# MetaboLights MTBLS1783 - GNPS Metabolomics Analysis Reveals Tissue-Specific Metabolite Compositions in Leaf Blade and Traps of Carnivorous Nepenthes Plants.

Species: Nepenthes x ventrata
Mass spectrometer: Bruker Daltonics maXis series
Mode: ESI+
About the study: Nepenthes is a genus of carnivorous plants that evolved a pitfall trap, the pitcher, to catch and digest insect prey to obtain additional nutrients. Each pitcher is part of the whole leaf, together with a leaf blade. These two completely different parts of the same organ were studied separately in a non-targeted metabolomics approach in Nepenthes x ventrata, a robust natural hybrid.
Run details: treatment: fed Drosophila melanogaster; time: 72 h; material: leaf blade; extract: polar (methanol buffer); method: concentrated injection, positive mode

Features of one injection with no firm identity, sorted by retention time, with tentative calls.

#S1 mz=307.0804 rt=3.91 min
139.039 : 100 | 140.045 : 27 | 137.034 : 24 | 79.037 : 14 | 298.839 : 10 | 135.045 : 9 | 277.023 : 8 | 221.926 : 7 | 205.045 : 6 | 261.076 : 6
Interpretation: Likely formula C15H14O7 ([M+H]+, ion C15H15O7+). Estimated probability 0.80.
Ranked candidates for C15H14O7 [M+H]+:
- 19% Epigallocatechin, Oc1cc(O)c2c(c1)OC(c1cc(O)c(O)c(O)c1)C(O)C2
- 81% other
Assigned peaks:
- 139.039 C7H7O3+
- 261.076 C14H13O5+ (CH2O2 lost)

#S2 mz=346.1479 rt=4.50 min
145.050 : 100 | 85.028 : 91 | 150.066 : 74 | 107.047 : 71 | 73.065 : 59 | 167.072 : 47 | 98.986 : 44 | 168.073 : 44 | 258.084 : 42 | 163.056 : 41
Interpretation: Best ion formula, uncertain: C15H24NO8+. Much of the strong signal is not assigned to this ion.

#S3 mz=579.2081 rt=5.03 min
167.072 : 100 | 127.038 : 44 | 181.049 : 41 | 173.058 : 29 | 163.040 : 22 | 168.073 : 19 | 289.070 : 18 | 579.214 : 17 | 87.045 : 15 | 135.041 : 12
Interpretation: No confident formula. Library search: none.

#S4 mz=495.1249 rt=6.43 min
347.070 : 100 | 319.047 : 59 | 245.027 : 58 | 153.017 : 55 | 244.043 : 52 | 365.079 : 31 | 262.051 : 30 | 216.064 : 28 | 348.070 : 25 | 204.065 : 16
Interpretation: Best ion formula, uncertain: C21H24N3O9S+. What was isolated is the M+1 isotope of that ion. Estimated probability 0.73.

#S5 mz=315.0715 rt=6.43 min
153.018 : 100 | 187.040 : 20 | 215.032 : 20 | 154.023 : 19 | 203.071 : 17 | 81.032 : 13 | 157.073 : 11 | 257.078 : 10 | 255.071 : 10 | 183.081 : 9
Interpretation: No confident formula. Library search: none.

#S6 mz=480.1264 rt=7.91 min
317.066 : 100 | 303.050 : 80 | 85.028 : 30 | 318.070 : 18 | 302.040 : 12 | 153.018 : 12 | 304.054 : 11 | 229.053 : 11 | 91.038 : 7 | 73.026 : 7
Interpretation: Small ions: 91.038 C3H7O3+, 85.028 C4H5O2+. No confident formula. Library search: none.

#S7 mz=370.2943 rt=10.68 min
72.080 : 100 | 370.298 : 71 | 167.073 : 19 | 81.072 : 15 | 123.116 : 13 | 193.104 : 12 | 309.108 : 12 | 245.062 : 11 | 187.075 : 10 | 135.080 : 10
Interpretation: Small ions: 135.080 C9H11O+, 72.080 C4H10N+. Formula candidates: C21H40NO4+, score 0.41. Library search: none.

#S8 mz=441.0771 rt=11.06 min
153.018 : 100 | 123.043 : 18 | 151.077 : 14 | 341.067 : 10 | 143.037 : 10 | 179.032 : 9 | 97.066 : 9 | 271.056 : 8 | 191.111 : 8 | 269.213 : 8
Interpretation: Best ion formula, uncertain: C20H18NaO10+. Estimated probability 0.61.
Assigned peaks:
- 123.043 C7H7O2+
- 153.018 C7H5O4+
- 179.032 C7H8NaO4+

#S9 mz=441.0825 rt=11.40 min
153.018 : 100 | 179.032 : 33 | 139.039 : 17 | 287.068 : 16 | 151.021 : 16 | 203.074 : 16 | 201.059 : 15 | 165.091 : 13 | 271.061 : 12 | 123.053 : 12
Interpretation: Small ions: 139.039 C7H7O3+. No confident formula. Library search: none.

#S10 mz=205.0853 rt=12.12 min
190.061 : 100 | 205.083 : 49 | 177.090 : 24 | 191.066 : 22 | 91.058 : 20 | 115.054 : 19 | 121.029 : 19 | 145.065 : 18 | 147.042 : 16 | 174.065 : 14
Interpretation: The ion is C12H13O3+. This scan alone may not settle the call. Estimated probability 0.94.
Assigned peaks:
- 115.054 C9H7+ (C3H6O3 lost)
- 145.065 C10H9O+ (C2H4O2 lost)
- 190.061 C11H10O3+•

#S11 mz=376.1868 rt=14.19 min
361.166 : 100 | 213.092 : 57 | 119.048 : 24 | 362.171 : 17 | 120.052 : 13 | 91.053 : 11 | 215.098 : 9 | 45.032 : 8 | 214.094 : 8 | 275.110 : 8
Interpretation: Small ions: 91.053 C7H7+. No confident formula. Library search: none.

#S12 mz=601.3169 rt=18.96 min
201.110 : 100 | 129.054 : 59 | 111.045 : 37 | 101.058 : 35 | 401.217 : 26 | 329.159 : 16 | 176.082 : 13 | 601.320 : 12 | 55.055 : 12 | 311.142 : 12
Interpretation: Best ion formula, uncertain: C30H49O12+. This scan alone may not settle the call.

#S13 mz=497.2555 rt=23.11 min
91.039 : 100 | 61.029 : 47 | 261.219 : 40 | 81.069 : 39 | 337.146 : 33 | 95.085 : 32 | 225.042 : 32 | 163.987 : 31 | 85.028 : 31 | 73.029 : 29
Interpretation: Small ions: 95.085 C7H11+, 91.039 C3H7O3+, 85.028 C4H5O2+, 73.029 C3H5O2+, 61.029 C2H5O2+. No confident formula. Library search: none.

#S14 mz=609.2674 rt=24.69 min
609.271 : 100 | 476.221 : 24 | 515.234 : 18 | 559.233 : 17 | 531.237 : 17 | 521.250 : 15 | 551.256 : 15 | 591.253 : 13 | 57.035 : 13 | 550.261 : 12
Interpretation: Best ion formula, uncertain: C35H37N4O6+.

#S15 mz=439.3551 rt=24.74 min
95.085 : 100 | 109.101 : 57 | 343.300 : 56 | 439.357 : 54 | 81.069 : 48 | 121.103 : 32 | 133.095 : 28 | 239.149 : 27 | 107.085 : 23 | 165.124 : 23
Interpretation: The ion is C30H47O2+.

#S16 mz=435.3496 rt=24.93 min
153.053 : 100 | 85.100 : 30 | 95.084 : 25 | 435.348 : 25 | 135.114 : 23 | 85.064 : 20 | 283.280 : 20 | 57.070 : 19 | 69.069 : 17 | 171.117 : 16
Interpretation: Small ions: 171.117 C13H15+, 57.070 C4H9+. No confident formula. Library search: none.

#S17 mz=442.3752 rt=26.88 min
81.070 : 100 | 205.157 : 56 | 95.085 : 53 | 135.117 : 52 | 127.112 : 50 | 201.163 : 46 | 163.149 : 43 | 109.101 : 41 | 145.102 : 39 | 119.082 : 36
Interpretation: Best ion formula, uncertain: C30H49O2+. What was isolated is the M+1 isotope of that ion.
